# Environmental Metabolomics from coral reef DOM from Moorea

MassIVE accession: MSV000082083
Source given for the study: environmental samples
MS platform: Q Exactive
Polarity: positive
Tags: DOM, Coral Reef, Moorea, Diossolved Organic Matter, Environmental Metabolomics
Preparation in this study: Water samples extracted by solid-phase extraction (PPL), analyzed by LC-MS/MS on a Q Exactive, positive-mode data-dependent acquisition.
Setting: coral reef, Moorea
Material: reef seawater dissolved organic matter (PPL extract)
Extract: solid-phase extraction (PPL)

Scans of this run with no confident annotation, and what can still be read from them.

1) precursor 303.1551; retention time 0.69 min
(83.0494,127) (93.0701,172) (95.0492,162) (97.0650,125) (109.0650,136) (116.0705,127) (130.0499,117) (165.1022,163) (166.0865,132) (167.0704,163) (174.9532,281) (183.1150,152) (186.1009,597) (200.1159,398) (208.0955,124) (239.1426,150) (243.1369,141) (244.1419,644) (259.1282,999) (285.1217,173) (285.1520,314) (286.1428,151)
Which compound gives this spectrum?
Likely formula C13H22N2O6 ([M+H]+, ion C13H23N2O6+). A better scan would help confirm this.
Chance of each structure for C13H22N2O6 [M+H]+: 0.32 CN=C1CC(O)(CO)CC(NC(C(=O)O)C(C)O)=C1OC; 0.12 COC1=C(NCC(C)O)CC(O)(CO)CC1=NCC(=O)O; 0.08 Palythinol, COC1=C(NC(C)CO)CC(O)(CO)CC1=NCC(=O)O; 0.48 not listed
Peaks: 285.1217 = C13H19NO6+•; 259.1282 = C11H19N2O5+ loss of C2H4O; 167.0704 = C9H11O3+; 166.0865 = C9H12NO2+; 165.1022 = C9H13N2O+; 130.0499 = C5H8NO3+; 116.0705 = C5H10NO2+; 109.0650 = C7H9O+; 97.0650 = C6H9O+; 95.0492 = C6H7O+; 93.0701 = C7H9+; 83.0494 = C5H7O+

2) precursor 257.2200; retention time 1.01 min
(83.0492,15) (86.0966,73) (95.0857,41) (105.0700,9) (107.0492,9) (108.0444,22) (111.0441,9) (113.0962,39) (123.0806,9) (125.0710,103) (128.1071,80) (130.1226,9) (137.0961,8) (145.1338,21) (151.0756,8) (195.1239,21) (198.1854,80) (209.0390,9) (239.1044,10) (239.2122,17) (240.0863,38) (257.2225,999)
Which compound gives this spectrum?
Unknown.

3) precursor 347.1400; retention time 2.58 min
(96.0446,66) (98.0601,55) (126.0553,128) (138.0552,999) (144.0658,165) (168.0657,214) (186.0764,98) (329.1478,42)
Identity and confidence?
Candidate ion formulas, none certain: C18H20FN2O4+ (89% of fragment height); C21H19N2O3+ (76% of fragment height). By mass alone: 168.0657 C8H10NO3+, 144.0658 C6H10NO3+, 138.0552 C7H8NO2+, 126.0553 C6H8NO2+, 98.0601 C5H8NO+, 96.0446 C5H6NO+.

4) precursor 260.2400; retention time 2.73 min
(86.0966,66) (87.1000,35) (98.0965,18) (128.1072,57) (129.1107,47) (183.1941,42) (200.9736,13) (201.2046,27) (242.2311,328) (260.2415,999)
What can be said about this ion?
By mass alone: 86.0966 C5H12N+. Often a marker: 86.0966 (leucine or isoleucine immonium); isomers are possible.

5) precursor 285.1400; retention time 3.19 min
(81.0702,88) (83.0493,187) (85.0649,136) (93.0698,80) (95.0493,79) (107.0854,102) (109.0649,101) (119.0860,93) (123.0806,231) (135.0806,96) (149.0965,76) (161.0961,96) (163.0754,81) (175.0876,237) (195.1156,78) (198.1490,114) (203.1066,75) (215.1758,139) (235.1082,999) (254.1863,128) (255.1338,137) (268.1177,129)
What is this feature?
By mass alone: 119.0860 C9H11+, 107.0854 C8H11+, 93.0698 C7H9+, 85.0649 C5H9O+, 83.0493 C5H7O+, 81.0702 C6H9+.

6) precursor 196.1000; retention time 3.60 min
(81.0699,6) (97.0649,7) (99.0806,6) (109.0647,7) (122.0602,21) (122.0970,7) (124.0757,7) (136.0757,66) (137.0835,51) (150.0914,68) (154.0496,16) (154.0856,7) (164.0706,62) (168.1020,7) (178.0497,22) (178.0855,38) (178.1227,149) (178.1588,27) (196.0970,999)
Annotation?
No confident match or formula.

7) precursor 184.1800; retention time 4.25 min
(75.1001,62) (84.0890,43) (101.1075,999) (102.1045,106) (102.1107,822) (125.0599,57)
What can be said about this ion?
By mass alone: 101.1075 C5H13N2+.

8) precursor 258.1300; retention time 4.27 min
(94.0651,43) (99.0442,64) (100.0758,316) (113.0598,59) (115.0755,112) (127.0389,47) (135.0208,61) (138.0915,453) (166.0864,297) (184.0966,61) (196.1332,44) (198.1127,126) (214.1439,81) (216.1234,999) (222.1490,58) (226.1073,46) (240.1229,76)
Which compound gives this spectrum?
By mass alone: 115.0755 C6H11O2+, 100.0758 C5H10NO+.

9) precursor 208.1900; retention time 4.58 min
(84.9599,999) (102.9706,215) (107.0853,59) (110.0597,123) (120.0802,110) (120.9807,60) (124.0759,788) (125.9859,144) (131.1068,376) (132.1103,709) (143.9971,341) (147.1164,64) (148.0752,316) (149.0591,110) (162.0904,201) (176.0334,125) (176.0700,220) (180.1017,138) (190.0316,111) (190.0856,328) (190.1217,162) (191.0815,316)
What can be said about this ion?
No confident match or formula.

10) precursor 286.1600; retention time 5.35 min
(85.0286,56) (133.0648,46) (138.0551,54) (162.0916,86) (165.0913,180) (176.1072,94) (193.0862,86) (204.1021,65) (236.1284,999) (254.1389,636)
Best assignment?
By mass alone: 165.0913 C10H13O2+, 138.0551 C7H8NO2+, 85.0286 C4H5O2+.

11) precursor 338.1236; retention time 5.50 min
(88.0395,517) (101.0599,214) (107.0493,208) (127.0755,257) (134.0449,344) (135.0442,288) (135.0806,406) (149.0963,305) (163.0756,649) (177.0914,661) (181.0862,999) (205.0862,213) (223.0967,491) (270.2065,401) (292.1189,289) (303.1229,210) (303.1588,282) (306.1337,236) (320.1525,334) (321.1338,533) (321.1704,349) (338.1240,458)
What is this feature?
Likely formula C16H19NO7 ([M+H]+, ion C16H20NO7+).
Peaks: 338.1240 = precursor; 292.1189 = C15H18NO5+ loss of CH2O2; 223.0967 = C12H15O4+; 205.0862 = C12H13O3+; 181.0862 = C10H13O3+; 177.0914 = C11H13O2+; 163.0756 = C10H11O2+; 149.0963 = C10H13O+; 135.0806 = C9H11O+; 135.0442 = C8H7O2+; 134.0449 = C4H8NO4+; 127.0755 = C7H11O2+; 107.0493 = C7H7O+; 101.0599 = C5H9O2+; 88.0395 = C3H6NO2+

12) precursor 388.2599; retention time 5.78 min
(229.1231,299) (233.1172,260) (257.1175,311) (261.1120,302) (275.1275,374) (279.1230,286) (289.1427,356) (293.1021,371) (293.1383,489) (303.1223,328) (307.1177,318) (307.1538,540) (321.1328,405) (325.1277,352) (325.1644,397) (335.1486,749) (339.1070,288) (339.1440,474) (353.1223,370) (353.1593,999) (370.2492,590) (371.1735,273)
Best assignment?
Precursor loses H2O to 370.2492.

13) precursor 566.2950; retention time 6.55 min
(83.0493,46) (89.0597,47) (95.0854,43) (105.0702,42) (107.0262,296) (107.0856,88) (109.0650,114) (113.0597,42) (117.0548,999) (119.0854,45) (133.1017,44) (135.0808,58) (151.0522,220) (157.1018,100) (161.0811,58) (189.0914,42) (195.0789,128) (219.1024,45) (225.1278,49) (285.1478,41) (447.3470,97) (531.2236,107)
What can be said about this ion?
By mass alone: 161.0811 C7H13O4+, 157.1018 C12H13+, 135.0808 C9H11O+, 117.0548 C5H9O3+, 109.0650 C7H9O+, 107.0856 C8H11+.

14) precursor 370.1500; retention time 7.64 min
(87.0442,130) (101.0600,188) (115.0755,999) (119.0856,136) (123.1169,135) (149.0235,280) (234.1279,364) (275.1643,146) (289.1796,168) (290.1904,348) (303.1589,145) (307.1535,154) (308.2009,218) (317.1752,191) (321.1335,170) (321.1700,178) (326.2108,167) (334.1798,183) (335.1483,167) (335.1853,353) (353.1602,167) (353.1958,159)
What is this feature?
Tentative composition C17H24NO8+. This spectrum alone may not be enough to confirm it.

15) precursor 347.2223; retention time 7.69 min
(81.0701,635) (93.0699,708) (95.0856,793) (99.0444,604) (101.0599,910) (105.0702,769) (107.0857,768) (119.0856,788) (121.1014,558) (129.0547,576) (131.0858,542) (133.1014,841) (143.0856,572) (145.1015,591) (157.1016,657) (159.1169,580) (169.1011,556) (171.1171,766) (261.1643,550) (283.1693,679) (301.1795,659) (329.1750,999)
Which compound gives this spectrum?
Likely formula C21H30O4 ([M+H]+, ion C21H31O4+).
Peaks: 301.1795 = C19H25O3+ loss of C2H6O; 283.1693 = C19H23O2+ loss of C2H8O2; 261.1643 = C20H21+ loss of CH10O4; 171.1171 = C13H15+; 169.1011 = C13H13+; 159.1169 = C12H15+; 157.1016 = C12H13+; 145.1015 = C11H13+; 143.0856 = C11H11+; 133.1014 = C10H13+; 131.0858 = C10H11+; 129.0547 = C6H9O3+; 121.1014 = C9H13+; 119.0856 = C9H11+; 107.0857 = C8H11+; 105.0702 = C8H9+; 101.0599 = C5H9O2+; 99.0444 = C5H7O2+; 95.0856 = C7H11+; 93.0699 = C7H9+; 81.0701 = C6H9+

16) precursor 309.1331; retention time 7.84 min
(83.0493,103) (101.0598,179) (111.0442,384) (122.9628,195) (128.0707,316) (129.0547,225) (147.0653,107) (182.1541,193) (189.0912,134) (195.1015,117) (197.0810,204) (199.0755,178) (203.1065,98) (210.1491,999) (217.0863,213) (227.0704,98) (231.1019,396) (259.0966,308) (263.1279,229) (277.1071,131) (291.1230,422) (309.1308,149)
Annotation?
Tentative composition C16H21O6+. A better scan would help confirm this.
Chance of each structure for C16H20O6 [M+H]+: 0.08 COC1=C(OC)C(=O)C(CC=C(C)CCC(=O)O)=C(C)C1=O; 0.06 COC1=C(OC)C(=O)C(CCC2(C)CCC(=O)O2)=C(C)C1=O; 0.04 COCC12C(=O)C(OC)=CC(=O)C1CC=C(C)C2CC(=O)O; 0.82 not listed
Peaks: 309.1308 = precursor; 291.1230 = C16H19O5+ loss of H2O; 277.1071 = C15H17O5+ loss of CH4O; 263.1279 = C15H19O4+ loss of CH2O2; 259.0966 = C15H15O4+ loss of CH6O2; 231.1019 = C14H15O3+ loss of C2H6O3; 227.0704 = C14H11O3+ loss of C2H10O3; 217.0863 = C13H13O3+ loss of C3H8O3; 203.1065 = C13H15O2+; 199.0755 = C13H11O2+; 197.0810 = C10H13O4+; 195.1015 = C11H15O3+; 189.0912 = C12H13O2+; 147.0653 = C6H11O4+; 129.0547 = C6H9O3+; 111.0442 = C6H7O2+; 101.0598 = C5H9O2+; 83.0493 = C5H7O+

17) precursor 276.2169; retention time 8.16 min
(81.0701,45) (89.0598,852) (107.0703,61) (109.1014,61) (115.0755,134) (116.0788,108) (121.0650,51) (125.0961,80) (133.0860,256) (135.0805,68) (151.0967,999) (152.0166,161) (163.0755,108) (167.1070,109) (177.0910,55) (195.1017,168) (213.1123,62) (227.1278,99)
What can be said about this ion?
Tentative composition C14H30NO4+.
Chance of each structure for C14H26O4 [M+NH4]+: 0.16 2-[2-(2-octa-2,7-dienoxyethoxy)ethoxy]ethanol, C=CCCCC=CCOCCOCCOCCO; 0.84 not listed
Peaks: 151.0967 = C6H15O4+; 135.0805 = C9H11O+; 125.0961 = C8H13O+; 121.0650 = C8H9O+; 115.0755 = C6H11O2+; 109.1014 = C8H13+; 107.0703 = C4H11O3+; 81.0701 = C6H9+

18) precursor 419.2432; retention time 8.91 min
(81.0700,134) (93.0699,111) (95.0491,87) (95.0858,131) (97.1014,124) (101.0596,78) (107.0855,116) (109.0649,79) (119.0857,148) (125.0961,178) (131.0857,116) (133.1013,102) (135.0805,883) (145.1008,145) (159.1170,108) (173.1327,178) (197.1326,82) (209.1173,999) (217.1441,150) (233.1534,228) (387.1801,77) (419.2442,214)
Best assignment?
[M+H]+ of C24H34O6; a weak lead is CC(C)OCC(O)COc1ccc(C(C)(C)c2ccc(OCC(O)CO)cc2)cc1 or something close to it.
Peaks: 419.2442 = precursor; 233.1534 = C15H21O2+; 217.1441 = C11H21O4+; 209.1173 = C12H17O3+; 197.1326 = C15H17+; 173.1327 = C13H17+; 159.1170 = C12H15+; 145.1008 = C11H13+; 135.0805 = C9H11O+; 133.1013 = C10H13+; 131.0857 = C10H11+; 125.0961 = C8H13O+; 119.0857 = C9H11+; 109.0649 = C7H9O+; 107.0855 = C8H11+; 101.0596 = C5H9O2+; 97.1014 = C7H13+; 95.0858 = C7H11+; 95.0491 = C6H7O+; 93.0699 = C7H9+; 81.0700 = C6H9+

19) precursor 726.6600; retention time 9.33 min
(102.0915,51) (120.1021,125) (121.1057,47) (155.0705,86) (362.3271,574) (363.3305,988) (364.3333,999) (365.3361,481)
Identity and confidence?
By mass alone: 155.0705 C8H11O3+, 120.1021 C5H14NO2+, 102.0915 C5H12NO+.

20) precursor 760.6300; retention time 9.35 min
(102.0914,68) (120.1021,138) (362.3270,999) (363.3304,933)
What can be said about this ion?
By mass alone: 120.1021 C5H14NO2+, 102.0914 C5H12NO+.

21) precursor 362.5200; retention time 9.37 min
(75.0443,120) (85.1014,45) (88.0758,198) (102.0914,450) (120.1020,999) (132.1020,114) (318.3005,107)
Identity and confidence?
By mass alone: 132.1020 C6H14NO2+, 120.1020 C5H14NO2+, 102.0914 C5H12NO+, 88.0758 C4H10NO+, 75.0443 C3H7O2+.

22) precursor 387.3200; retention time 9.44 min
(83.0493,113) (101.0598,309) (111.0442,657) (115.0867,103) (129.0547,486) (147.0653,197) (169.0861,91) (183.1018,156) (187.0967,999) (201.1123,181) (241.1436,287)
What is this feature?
By mass alone: 169.0861 C9H13O3+, 147.0653 C6H11O4+, 129.0547 C6H9O3+, 115.0867 C5H11N2O+, 111.0442 C6H7O2+, 101.0598 C5H9O2+, 83.0493 C5H7O+.

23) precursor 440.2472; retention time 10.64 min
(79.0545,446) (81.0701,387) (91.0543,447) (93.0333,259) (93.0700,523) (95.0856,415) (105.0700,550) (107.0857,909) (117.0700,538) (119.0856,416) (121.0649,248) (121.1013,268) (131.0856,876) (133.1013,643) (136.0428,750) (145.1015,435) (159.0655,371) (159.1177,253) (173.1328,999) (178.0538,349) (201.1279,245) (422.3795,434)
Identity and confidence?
Tentative composition C23H38NO5S+.
Chance of each structure for C23H37NO5S [M+H]+: 0.32 LTE4, CCCCCC=CCC=CC=CC=CC(SCC(N)C(=O)O)C(O)CCCC(=O)O; 0.68 not listed
Peaks: 201.1279 = C14H17O+; 178.0538 = C6H12NO3S+; 173.1328 = C13H17+; 159.1177 = C12H15+; 159.0655 = C7H11O4+; 145.1015 = C11H13+; 136.0428 = C4H10NO2S+; 133.1013 = C10H13+; 131.0856 = C10H11+; 121.1013 = C9H13+; 121.0649 = C8H9O+; 119.0856 = C9H11+; 117.0700 = C9H9+; 107.0857 = C8H11+; 105.0700 = C8H9+; 95.0856 = C7H11+; 93.0700 = C7H9+; 93.0333 = C6H5O+; 91.0543 = C7H7+; 81.0701 = C6H9+; 79.0545 = C6H7+
